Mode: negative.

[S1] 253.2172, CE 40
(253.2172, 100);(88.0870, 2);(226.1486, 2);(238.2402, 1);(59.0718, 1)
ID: Ion formula probably C16H29O2-. This scan alone may not settle the call. Elutes at 4.5 min.

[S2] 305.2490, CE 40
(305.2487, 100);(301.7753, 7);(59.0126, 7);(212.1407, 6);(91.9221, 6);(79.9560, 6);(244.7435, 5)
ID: Ion formula probably C20H33O2-. Possibly formed in the source. Elutes at 4.5 min.

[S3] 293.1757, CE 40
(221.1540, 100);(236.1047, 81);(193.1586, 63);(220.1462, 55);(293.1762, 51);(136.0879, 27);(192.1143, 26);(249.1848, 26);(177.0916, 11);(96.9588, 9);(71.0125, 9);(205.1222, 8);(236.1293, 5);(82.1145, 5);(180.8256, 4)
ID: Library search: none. Formula: undetermined. Mass differences fit CO2 to 249.1848. Elutes at 4.5 min.

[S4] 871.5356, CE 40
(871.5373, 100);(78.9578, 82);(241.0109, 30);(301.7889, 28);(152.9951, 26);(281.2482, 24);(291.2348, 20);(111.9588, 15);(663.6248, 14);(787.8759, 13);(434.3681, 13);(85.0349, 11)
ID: Ion formula probably C46H80O13P-. Elutes at 4.4 min.

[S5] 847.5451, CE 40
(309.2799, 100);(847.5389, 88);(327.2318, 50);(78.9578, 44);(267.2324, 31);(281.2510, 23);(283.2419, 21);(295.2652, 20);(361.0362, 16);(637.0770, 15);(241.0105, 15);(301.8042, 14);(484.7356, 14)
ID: Ion formula probably C41H79F3N2O10P-. Another ion of the same compound would help confirm this. Elutes at 4.6 min.
Assigned peaks: 267.2324 C17H31O2- | 283.2419 C21H31- | 309.2799 C20H37O2- | 327.2318 C22H31O2- | 847.5389 precursor

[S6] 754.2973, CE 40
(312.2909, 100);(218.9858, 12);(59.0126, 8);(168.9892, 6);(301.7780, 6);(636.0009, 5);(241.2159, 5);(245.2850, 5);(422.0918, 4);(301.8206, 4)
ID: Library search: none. Formula: undetermined. Elutes at 4.5 min.

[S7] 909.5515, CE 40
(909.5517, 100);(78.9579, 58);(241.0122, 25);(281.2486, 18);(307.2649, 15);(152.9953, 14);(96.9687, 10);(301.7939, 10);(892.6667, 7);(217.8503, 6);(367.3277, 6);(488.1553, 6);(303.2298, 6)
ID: Composition C49H82O13P-; not identified further. Elutes at 4.5 min.

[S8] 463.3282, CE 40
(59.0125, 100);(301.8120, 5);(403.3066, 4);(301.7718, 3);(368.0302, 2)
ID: Ion formula probably C24H47O8-. This scan alone may not settle the call. Elutes at 4.5 min.

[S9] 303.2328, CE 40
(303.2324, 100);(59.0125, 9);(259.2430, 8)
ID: Composition C20H31O2-; not identified further. This scan alone may not settle the call. Elutes at 4.6 min.

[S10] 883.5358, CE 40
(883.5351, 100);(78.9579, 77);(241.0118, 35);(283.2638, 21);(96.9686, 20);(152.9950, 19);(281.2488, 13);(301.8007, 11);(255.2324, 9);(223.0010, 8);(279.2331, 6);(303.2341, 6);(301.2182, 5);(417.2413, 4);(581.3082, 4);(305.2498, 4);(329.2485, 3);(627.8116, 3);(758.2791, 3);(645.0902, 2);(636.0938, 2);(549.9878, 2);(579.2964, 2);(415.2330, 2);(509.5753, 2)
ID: Composition C47H80O13P-; not identified further. Likely class: Glycerophospholipids. Elutes at 4.5 min.
Assigned peaks: 96.9686 H2O4P- | 152.9950 C3H6O5P- | 223.0010 C6H8O7P- | 241.0118 C6H10O8P- | 255.2324 C16H31O2- | 279.2331 C18H31O2- | 281.2488 C18H33O2- | 283.2638 C18H35O2- | 329.2485 C22H33O2- | 417.2413 C21H38O6P- | 581.3082 C27H50O11P- | 883.5351 precursor

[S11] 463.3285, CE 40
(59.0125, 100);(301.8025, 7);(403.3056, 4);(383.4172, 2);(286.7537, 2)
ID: Ion formula probably C24H47O8-. This scan alone may not settle the call. Elutes at 4.6 min.

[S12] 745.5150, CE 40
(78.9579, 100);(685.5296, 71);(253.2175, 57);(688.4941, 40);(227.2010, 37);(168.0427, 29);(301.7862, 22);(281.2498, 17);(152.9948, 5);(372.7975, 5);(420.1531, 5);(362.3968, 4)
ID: Ion formula probably C39H74N2O9P-. Elutes at 4.6 min.
Assigned peaks: 168.0427 C4H11NO4P- | 227.2010 C14H27O2- | 253.2175 C16H29O2-

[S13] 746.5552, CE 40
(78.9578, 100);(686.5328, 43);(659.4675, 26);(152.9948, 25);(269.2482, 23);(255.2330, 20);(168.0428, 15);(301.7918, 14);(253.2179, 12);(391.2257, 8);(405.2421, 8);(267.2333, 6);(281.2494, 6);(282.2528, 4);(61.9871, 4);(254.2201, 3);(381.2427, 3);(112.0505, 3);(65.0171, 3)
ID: Composition C40H78N2O8P-; not identified further. The selected precursor is its M+1 isotope peak. The spectrum may be mixed. Elutes at 4.6 min.

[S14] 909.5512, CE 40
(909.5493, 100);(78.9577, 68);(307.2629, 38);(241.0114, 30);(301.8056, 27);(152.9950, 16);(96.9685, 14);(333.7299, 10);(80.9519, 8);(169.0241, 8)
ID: Composition C49H82O13P-; not identified further. Elutes at 4.5 min.

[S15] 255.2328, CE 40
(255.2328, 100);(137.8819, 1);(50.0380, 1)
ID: Ion formula probably C16H31O2-. This scan alone may not settle the call. Elutes at 4.5 min.

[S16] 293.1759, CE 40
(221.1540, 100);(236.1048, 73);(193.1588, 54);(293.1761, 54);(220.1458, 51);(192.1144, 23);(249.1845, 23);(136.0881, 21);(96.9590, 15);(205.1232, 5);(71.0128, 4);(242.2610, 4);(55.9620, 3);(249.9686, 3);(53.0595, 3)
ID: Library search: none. Formula: undetermined. Mass differences fit CO2 to 249.1845. Elutes at 4.5 min.

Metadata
Organism: Homo sapiens; Rickettsia parkeri
MS platform: Thermo Q Exactive HF hybrid Orbitrap
Sample metadata: strain: A549; treatment: Rickettsia parkeri infection; time: 4 days; material: A549 cells
Project: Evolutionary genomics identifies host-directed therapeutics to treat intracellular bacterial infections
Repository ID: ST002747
